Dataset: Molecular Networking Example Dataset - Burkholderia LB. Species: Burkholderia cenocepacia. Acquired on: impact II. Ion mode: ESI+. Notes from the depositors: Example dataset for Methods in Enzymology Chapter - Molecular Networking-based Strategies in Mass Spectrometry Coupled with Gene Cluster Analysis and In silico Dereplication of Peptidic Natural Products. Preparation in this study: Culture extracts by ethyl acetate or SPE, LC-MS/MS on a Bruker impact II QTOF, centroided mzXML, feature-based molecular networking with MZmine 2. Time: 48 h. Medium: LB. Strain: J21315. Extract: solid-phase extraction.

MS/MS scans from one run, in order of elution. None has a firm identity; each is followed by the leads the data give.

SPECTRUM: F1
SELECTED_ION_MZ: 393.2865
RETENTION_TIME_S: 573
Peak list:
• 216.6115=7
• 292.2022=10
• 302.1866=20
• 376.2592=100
[M+NH4]+ of C21H33N3O3; best candidate, uncertain: CC(C)(C)C(=O)Nc1cc(NC(=O)C(C)(C)C)cc(NC(=O)C(C)(C)C)c1.
Ranked candidates for C21H33N3O3 [M+NH4]+: 0.65 CC(C)(C)C(=O)Nc1cc(NC(=O)C(C)(C)C)cc(NC(=O)C(C)(C)C)c1; 0.35 other
Assigned peaks: 292.2022 = C16H26N3O2+; 376.2592 = C21H34N3O3+ (NH3 lost)

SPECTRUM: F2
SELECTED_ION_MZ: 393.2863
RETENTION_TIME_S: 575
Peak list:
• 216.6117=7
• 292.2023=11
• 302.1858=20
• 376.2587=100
[M+NH4]+ of C21H33N3O3; best candidate, uncertain: CC(C)(C)C(=O)Nc1cc(NC(=O)C(C)(C)C)cc(NC(=O)C(C)(C)C)c1.
Ranked candidates for C21H33N3O3 [M+NH4]+: 0.65 CC(C)(C)C(=O)Nc1cc(NC(=O)C(C)(C)C)cc(NC(=O)C(C)(C)C)c1; 0.35 other
Assigned peaks: 292.2023 = C16H26N3O2+; 376.2587 = C21H34N3O3+ (NH3 lost)

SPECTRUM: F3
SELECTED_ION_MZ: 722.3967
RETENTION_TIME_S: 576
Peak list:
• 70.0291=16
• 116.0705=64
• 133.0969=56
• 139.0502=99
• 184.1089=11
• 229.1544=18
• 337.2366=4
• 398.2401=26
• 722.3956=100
Fragments with one fitting formula: 116.0705 C5H10NO2+, 70.0291 C3H4NO+.

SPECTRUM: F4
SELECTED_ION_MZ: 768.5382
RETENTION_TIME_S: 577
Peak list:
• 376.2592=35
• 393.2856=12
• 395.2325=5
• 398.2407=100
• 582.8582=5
[2M+NH4]+ of C21H33N3O3; best candidate, uncertain: CC(C)(C)C(=O)Nc1cc(NC(=O)C(C)(C)C)cc(NC(=O)C(C)(C)C)c1. Another ion of the same compound would help confirm this.

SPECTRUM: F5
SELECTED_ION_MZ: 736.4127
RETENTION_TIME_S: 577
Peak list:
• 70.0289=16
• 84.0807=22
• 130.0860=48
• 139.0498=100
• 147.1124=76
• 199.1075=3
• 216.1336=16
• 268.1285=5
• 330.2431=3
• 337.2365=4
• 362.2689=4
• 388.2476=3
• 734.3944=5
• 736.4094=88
Fragments with one fitting formula: 84.0807 C5H10N+, 70.0289 C3H4NO+.

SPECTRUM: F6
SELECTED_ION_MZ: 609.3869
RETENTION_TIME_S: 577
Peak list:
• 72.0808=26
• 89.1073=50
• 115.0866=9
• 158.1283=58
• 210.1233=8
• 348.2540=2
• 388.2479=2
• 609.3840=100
Fragments with one fitting formula: 115.0866 C5H11N2O+, 89.1073 C4H13N2+, 72.0808 C4H10N+.

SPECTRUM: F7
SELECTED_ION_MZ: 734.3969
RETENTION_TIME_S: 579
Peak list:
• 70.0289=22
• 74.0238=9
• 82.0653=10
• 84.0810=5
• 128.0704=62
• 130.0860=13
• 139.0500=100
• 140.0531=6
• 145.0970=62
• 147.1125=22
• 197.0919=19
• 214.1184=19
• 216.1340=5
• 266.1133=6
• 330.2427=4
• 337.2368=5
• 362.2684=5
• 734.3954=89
Fragments with one fitting formula: 82.0653 C5H8N+, 74.0238 C2H4NO2+, 70.0289 C3H4NO+.

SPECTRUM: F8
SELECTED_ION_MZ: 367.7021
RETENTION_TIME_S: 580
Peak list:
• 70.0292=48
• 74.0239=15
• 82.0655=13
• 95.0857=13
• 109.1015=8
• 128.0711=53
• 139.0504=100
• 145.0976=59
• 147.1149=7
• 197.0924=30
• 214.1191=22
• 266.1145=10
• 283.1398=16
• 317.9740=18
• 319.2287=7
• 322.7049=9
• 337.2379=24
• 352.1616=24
Fragments with one fitting formula: 109.1015 C8H13+, 95.0857 C7H11+, 82.0655 C5H8N+, 74.0239 C2H4NO2+, 70.0292 C3H4NO+.

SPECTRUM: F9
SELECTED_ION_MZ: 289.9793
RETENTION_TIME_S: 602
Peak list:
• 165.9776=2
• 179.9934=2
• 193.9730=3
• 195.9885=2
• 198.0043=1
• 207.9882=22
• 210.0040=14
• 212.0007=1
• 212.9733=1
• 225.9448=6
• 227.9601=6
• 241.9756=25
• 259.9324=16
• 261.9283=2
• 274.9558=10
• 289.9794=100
Likely inorganic or metal-containing ion.

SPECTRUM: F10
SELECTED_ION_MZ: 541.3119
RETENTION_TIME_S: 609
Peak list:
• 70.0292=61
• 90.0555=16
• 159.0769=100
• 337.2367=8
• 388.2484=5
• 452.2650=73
Best ion formula, uncertain: C27H45N2O9+.
Assigned peaks: 70.0292 = C3H4NO+; 90.0555 = C3H8NO2+; 159.0769 = C6H11N2O3+; 337.2367 = C20H33O4+; 388.2484 = C23H34NO4+; 452.2650 = C24H38NO7+ (C3H7NO2 lost)

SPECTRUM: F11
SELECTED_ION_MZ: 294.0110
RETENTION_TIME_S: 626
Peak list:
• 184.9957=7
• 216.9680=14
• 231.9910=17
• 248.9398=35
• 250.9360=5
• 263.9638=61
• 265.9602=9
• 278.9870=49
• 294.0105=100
Likely inorganic or metal-containing ion.

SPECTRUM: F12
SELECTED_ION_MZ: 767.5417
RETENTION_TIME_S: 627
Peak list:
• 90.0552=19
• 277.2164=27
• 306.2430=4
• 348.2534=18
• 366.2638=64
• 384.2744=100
Best ion formula, uncertain: C42H75N2O10+.
Assigned peaks: 90.0552 = C3H8NO2+; 277.2164 = C18H29O2+; 306.2430 = C19H32NO2+; 348.2534 = C21H34NO3+; 366.2638 = C21H36NO4+; 384.2744 = C21H38NO5+

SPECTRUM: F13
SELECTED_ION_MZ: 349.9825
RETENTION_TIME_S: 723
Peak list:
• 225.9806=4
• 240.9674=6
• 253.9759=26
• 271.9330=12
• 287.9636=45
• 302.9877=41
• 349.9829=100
Likely inorganic or metal-containing ion.

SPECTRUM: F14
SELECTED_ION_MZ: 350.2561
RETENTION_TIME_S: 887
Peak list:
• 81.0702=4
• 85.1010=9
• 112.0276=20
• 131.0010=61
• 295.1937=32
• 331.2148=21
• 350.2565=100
Fragments with one fitting formula: 85.1010 C6H13+, 81.0702 C6H9+.

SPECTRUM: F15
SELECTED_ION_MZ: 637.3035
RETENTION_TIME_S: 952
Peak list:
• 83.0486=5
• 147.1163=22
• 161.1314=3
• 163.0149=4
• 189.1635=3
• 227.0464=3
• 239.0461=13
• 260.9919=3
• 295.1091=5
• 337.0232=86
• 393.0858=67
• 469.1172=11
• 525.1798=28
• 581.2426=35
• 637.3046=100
[M+H]+ of C33H50O8P2; best candidate, uncertain: CC(C)(C)c1ccc(OP2(=O)OCC3(CO2)COP(=O)(Oc2ccc(C(C)(C)C)cc2C(C)(C)C)OC3)c(C(C)(C)C)c1. A better scan would help confirm this.
Ranked candidates for C33H50O8P2 [M+H]+: 0.60 CC(C)(C)c1ccc(OP2(=O)OCC3(CO2)COP(=O)(Oc2ccc(C(C)(C)C)cc2C(C)(C)C)OC3)c(C(C)(C)C)c1; 0.40 other
Assigned peaks: 83.0486 = C5H7O+; 147.1163 = C11H15+; 163.0149 = C5H8O4P+; 393.0858 = C15H23O8P2+; 469.1172 = C21H27O8P2+; 525.1798 = C25H35O8P2+; 581.2426 = C29H43O8P2+ (C4H8 lost); 637.3046 = C33H51O8P2+ (precursor)

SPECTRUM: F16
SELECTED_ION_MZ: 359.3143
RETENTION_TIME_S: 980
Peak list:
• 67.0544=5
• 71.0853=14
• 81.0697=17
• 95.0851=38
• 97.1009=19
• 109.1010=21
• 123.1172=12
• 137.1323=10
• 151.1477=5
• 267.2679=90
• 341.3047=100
Probably MG 18:0, C21H42O4, as [M+H]+.
Assigned peaks: 67.0544 = C5H7+; 71.0853 = C5H11+; 81.0697 = C6H9+; 95.0851 = C7H11+; 97.1009 = C7H13+; 109.1010 = C8H13+; 123.1172 = C9H15+; 137.1323 = C10H17+; 151.1477 = C11H19+; 267.2679 = C18H35O+ (C3H8O3 lost); 341.3047 = C21H41O3+ (H2O lost)

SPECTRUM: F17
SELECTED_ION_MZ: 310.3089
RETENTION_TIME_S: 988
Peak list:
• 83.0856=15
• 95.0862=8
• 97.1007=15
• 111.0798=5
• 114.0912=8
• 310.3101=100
C20H40NO+; most likely C20H39NO as [M+H]+. No structure assigned.
Assigned peaks: 83.0856 = C6H11+; 95.0862 = C7H11+; 97.1007 = C7H13+; 111.0798 = C7H11O+; 114.0912 = C6H12NO+; 310.3101 = C20H40NO+ (precursor)

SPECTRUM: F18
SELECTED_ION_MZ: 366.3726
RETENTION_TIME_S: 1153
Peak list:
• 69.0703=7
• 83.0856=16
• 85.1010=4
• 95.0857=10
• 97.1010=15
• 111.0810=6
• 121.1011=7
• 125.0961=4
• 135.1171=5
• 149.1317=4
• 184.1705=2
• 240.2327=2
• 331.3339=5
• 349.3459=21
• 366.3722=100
C24H48NO+; most likely C24H47NO as [M+H]+. No structure assigned.
Assigned peaks: 69.0703 = C5H9+; 83.0856 = C6H11+; 85.1010 = C6H13+; 95.0857 = C7H11+; 97.1010 = C7H13+; 111.0810 = C7H11O+; 121.1011 = C9H13+; 125.0961 = C8H13O+; 135.1171 = C10H15+; 149.1317 = C11H17+; 184.1705 = C11H22NO+; 240.2327 = C15H30NO+; 331.3339 = C24H43+ (H2O + NH3 lost); 349.3459 = C24H45O+ (NH3 lost); 366.3722 = C24H48NO+ (precursor)

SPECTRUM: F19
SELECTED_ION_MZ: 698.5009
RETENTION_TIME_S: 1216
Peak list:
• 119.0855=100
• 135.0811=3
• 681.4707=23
C42H68NO7+; most likely C42H64O7 as [M+NH4]+. No structure assigned.
Ranked candidates for C42H64O7 [M+NH4]+: 0.33 CCCCCCCCCCCCCCCCCC(=O)OCC(O)C1OC(c2ccc(C)c(C)c2)OC2COC(c3ccc(C)c(C)c3)OC21; 0.67 other
Assigned peaks: 119.0855 = C9H11+; 681.4707 = C42H65O7+ (NH3 lost)
